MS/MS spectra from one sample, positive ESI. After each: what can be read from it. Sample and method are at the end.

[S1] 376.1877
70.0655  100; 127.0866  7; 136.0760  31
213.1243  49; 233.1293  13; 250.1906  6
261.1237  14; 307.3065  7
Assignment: [M+H]+ of C19H25N3O5; probably Tyr-Pro-Pro, NC(Cc1ccc(O)cc1)C(=O)N1CCCC1C(=O)N1CCCC1C(=O)O or a near isomer. Class: Polypeptides. Confidence 0.74. RT = 57 s.
Peak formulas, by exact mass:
- 261.1237 = C14H17N2O3+
- 233.1293 = C13H17N2O2+
- 213.1243 = C10H17N2O3+
- 136.0760 = C8H10NO+
- 127.0866 = C6H11N2O+
- 70.0655 = C4H8N+
Candidates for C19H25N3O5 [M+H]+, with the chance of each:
- Tyr-Pro-Pro, NC(Cc1ccc(O)cc1)C(=O)N1CCCC1C(=O)N1CCCC1C(=O)O, p=0.74
- other, p=0.26

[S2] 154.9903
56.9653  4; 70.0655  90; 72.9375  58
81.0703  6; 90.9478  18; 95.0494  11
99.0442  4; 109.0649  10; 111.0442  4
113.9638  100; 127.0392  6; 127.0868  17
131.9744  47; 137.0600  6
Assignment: Reads as iron adduct ion (FeC4H7N2O+). Confidence 0.95. RT = 58 s

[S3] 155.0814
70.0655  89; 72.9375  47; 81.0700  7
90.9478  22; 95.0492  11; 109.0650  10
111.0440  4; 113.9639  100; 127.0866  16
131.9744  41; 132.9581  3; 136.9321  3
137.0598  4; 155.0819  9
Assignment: Ion formula C7H11N2O2+; adduct and structure open. Some main peaks are unassigned, so the spectrum may be mixed. RT = 60 s

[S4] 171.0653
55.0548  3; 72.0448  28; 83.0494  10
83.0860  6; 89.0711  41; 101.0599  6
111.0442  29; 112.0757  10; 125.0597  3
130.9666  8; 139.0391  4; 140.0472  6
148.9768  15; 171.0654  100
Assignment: C8H11O4+; most likely C8H10O4 as [M+H]+. No structure assigned. RT = 61 s

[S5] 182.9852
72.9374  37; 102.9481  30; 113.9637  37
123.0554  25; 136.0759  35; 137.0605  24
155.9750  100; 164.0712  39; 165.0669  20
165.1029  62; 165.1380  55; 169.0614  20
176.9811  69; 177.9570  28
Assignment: Likely inorganic or metal-containing ion. A better scan would help confirm this. Confidence 0.78. RT = 61 s

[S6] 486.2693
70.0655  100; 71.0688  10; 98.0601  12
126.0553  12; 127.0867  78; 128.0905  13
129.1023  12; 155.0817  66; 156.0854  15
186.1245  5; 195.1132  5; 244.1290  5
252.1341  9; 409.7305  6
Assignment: By mass alone: 155.0817 C7H11N2O2+, 127.0867 C6H11N2O+, 126.0553 C6H8NO2+, 70.0655 C4H8N+. RT = 61 s

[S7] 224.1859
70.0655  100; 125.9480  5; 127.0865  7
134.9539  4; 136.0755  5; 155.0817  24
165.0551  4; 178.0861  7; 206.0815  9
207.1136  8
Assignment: Tentative composition C10H26NO4+. A better scan would help confirm this. Confidence 0.71. RT = 62 s.
Peak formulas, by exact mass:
- 70.0655 = C4H8N+
Candidates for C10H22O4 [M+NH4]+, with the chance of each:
- Triethylene glycol monobutyl ether, CCCCOCCOCCOCCO, p=0.10
- other, p=0.90

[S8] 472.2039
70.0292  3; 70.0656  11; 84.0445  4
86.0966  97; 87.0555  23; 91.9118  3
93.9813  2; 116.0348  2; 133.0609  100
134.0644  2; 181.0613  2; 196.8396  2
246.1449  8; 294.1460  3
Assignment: Tentative composition C19H30N5O9+. Confidence 0.61. RT = 62 s.
Peak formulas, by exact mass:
- 246.1449 = C10H20N3O4+
- 133.0609 = C4H9N2O3+
- 87.0555 = C3H7N2O+
- 86.0966 = C5H12N+
- 70.0656 = C4H8N+
Candidates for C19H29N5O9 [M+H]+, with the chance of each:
- CC(C)CC(NC(=O)C(CC(=O)O)NC(=O)C1CCC(=O)N1)C(=O)NC(CC(N)=O)C(=O)O (in silico), p=0.15
- other, p=0.85

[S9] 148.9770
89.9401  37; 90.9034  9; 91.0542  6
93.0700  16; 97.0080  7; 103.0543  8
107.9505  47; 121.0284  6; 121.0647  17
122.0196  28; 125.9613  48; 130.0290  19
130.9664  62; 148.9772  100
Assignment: Reads as iron adduct ion (FeC2H7NO3+). Confidence 0.97. RT = 63 s

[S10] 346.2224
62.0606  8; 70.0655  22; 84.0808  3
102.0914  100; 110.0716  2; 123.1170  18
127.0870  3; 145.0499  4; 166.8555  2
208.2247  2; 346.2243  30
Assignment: Tentative composition C17H32NO6+. A better scan would help confirm this. Confidence 0.87. RT = 64 s.
Peak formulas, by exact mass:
- 346.2243 = C17H32NO6+ precursor
- 123.1170 = C9H15+
- 102.0914 = C5H12NO+
- 70.0655 = C4H8N+
- 62.0606 = C2H8NO+

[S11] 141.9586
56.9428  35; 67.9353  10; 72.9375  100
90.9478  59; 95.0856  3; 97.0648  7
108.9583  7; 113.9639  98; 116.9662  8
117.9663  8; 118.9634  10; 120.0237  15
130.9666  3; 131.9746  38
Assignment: Likely inorganic or metal-containing ion. Confidence 0.80. RT = 65 s

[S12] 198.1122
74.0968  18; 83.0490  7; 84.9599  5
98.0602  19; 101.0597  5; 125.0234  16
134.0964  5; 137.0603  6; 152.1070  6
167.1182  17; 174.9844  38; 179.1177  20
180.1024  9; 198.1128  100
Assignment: Ion formula C10H16NO3+; adduct and structure open. RT = 65 s

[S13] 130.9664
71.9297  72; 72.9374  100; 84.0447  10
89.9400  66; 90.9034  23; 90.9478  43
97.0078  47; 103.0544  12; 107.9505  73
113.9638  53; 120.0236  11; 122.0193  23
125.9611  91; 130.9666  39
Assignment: Reads as iron adduct ion (FeC2H5NO2+). Confidence 0.97. RT = 66 s

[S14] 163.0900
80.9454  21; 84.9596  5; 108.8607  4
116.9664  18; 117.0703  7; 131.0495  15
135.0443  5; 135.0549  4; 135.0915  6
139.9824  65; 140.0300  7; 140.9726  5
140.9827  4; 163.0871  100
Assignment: No confident match or formula. RT = 67 s

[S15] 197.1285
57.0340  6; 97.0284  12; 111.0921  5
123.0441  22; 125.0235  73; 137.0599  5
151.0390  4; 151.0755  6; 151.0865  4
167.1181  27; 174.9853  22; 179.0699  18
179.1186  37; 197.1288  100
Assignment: C10H17N2O2+; most likely C10H16N2O2 as [M+H]+. No structure assigned. RT = 68 s

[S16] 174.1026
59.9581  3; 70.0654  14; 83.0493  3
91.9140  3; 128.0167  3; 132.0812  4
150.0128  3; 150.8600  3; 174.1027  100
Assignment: C10H12N3+; most likely C10H11N3 as [M+H]+. No structure assigned. Confidence 0.83. RT = 69 s.
Peak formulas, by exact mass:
- 174.1027 = C10H12N3+ precursor
- 132.0812 = C9H10N+ (loss of CH2N2)
- 70.0654 = C4H8N+
Candidates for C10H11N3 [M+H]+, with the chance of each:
- 2-(1,5-dimethylimidazol-2-yl)pyridine, Cc1cnc(-c2ccccn2)n1C, p=0.20
- 2-(1-azabicyclo[3.2.1]octan-4-ylidene)propanedinitrile, N#CC(C#N)=C1CCN2CCC1C2, p=0.16
- 4-(4,5-dimethyl-1H-imidazol-2-yl)pyridine, Cc1nc(-c2ccncc2)[nH]c1C, p=0.10
- 3-(1,5-dimethylimidazol-2-yl)pyridine, Cc1cnc(-c2cccnc2)n1C, p=0.04
- other, p=0.50

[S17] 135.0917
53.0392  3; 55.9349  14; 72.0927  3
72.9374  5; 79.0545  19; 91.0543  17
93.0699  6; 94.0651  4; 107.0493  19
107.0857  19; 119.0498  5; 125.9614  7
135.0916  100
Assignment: Ion formula C8H11N2+; adduct and structure open. RT = 70 s

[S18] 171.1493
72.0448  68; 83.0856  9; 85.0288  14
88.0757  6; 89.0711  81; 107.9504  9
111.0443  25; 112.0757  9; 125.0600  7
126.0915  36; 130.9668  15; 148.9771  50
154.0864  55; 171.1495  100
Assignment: C9H19N2O+; most likely C9H18N2O as [M+H]+. No structure assigned. Confidence 0.88. RT = 71 s.
Peak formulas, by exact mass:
- 171.1495 = C9H19N2O+ precursor
- 126.0915 = C7H12NO+ (loss of C2H7N)
- 112.0757 = C6H10NO+ (loss of C3H9N)
- 89.0711 = C3H9N2O+ (loss of C6H10)
- 88.0757 = C4H10NO+ (loss of C5H9N)
- 83.0856 = C6H11+ (loss of C3H8N2O)
- 72.0448 = C3H6NO+ (loss of C6H13N)
Candidates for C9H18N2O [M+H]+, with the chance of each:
- 3-Cyclohexyl-1,1-dimethylurea, CN(C)C(=O)NC1CCCCC1, p=0.40
- other, p=0.60

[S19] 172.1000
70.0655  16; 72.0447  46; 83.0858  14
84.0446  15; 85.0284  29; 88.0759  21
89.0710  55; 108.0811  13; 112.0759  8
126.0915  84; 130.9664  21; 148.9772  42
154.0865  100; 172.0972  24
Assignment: No annotation. RT = 71 s

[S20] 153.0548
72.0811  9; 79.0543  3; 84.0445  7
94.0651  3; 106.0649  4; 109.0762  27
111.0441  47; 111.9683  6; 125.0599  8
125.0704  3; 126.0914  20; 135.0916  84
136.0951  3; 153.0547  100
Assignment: Ion formula C8H9O3+; adduct and structure open. RT = 73 s

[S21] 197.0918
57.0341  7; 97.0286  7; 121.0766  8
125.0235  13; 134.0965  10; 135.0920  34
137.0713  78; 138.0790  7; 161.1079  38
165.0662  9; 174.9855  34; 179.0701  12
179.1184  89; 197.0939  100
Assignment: Neutral losses: CH4O to 165.0662, C2H4O2 to 137.0713. By mass alone: 137.0713 C7H9N2O+, 135.0920 C8H11N2+, 134.0965 C9H12N+, 125.0235 C6H5O3+, 121.0766 C7H9N2+, 97.0286 C5H5O2+, 57.0341 C3H5O+. RT = 74 s

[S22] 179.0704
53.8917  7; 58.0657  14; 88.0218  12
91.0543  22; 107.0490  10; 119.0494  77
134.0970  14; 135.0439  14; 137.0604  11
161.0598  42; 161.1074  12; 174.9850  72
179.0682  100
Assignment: Neutral losses: H2O to 161.0598, C2H2O to 137.0604, C2H4O2 to 119.0494. By mass alone: 137.0604 C8H9O2+, 91.0543 C7H7+, 58.0657 C3H8N+. RT = 74 s

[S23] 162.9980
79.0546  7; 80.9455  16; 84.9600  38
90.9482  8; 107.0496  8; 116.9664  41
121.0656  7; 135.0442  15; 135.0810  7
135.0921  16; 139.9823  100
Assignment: Likely inorganic or metal-containing ion. Confidence 0.80. RT = 75 s

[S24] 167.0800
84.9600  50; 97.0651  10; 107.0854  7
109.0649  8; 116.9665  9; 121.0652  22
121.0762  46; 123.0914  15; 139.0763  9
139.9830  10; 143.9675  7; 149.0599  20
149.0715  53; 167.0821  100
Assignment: Neutral losses: CO2 to 123.0914. By mass alone: 123.0914 C7H11N2+, 121.0762 C7H9N2+, 121.0652 C8H9O+, 109.0649 C7H9O+, 97.0651 C6H9O+. RT = 77 s

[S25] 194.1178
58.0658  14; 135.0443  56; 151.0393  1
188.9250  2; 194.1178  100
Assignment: Tentatively (4-carboxyphenyl)methyl-trimethylazanium, C[N+](C)(C)Cc1ccc(C(=O)O)cc1 (C11H16NO2, [M]+). Confidence 0.57. RT = 79 s.
Peak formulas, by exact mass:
- 194.1178 = C11H16NO2+ precursor
- 135.0443 = C8H7O2+ (loss of C3H9N)
- 58.0658 = C3H8N+
Candidates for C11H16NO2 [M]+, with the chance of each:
- (4-carboxyphenyl)methyl-trimethylazanium, C[N+](C)(C)Cc1ccc(C(=O)O)cc1, p=0.57
- (3-carboxyphenyl)methyl-trimethylazanium, C[N+](C)(C)Cc1cccc(C(=O)O)c1, p=0.06
- other, p=0.37

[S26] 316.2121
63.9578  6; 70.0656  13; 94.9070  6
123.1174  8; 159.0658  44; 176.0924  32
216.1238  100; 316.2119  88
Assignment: Tentatively COC(=O)CCC(=O)OCCN1C(C)(C)CC(O)CC1(C)C (C16H29NO5, [M+H]+). Confidence 0.63. RT = 80 s.
Peak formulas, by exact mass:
- 316.2119 = C16H30NO5+ precursor
- 216.1238 = C10H18NO4+
- 176.0924 = C7H14NO4+
- 159.0658 = C7H11O4+
- 123.1174 = C9H15+
- 70.0656 = C4H8N+
Candidates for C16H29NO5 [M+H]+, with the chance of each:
- COC(=O)CCC(=O)OCCN1C(C)(C)CC(O)CC1(C)C, p=0.63
- C=C(CC(=O)OC)OOCCN1C(C)(C)CC(O)CC1(C)C, p=0.06
- COC(=O)CCC(=O)OCCN1C(C)(C)CCC(O)C1(C)C, p=0.03
- other, p=0.28

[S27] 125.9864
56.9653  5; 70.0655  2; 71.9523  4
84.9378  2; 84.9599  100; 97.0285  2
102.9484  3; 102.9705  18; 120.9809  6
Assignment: Reads as calcium adduct ion (CaC3H4NO2+). Confidence 0.65. RT = 81 s

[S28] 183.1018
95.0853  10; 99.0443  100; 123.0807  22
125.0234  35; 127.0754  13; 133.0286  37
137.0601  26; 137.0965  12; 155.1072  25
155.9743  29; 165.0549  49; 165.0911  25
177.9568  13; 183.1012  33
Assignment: C10H15O3+; most likely C10H14O3 as [M+H]+. No structure assigned. Confidence 0.82. RT = 83 s.
Peak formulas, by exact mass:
- 183.1012 = C10H15O3+ precursor
- 165.0911 = C10H13O2+ (loss of H2O)
- 155.1072 = C9H15O2+ (loss of CO)
- 137.0965 = C9H13O+ (loss of CH2O2)
- 137.0601 = C8H9O2+ (loss of C2H6O)
- 127.0754 = C7H11O2+ (loss of C3H4O)
- 125.0234 = C6H5O3+ (loss of C4H10)
- 123.0807 = C8H11O+ (loss of C2H4O2)
- 99.0443 = C5H7O2+ (loss of C5H8O)
- 95.0853 = C7H11+ (loss of C3H4O3)

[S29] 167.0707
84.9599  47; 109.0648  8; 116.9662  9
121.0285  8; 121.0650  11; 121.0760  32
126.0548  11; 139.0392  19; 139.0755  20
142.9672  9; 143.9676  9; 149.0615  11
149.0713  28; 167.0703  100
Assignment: C9H11O3+; most likely C9H10O3 as [M+H]+. No structure assigned. RT = 88 s

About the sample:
Organism or sample type: Homo sapiens
MS platform: Q Exactive
Sample: extract: 80% methanol; material: saliva; time: 19:00 h
Data set: SEED - Saliva Dataset
